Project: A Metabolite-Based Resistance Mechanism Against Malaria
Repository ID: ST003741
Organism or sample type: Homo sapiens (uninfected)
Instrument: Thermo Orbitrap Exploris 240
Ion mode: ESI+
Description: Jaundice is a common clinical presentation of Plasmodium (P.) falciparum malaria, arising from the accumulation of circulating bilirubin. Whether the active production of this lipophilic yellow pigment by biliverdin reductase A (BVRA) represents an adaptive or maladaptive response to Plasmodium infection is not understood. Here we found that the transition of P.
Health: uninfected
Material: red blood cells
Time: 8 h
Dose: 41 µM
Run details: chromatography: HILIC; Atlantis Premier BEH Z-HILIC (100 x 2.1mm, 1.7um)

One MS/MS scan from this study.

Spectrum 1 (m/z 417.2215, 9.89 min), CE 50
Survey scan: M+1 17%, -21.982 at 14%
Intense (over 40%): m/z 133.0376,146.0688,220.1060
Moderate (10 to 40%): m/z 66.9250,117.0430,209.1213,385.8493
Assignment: [2M+Na]+ of C9H15N3O2; best candidate, uncertain: Hercynine, C[N+](C)(C)C(Cc1cnc[nH]1)C(=O)[O-]. Another ion of the same compound would help confirm this.
Fragment ions: 117.0430 C5H6N2Na+ | 133.0376 C5H6N2NaO+ | 146.0688 C6H9N3Na+ | 220.1060 C9H15N3NaO2+
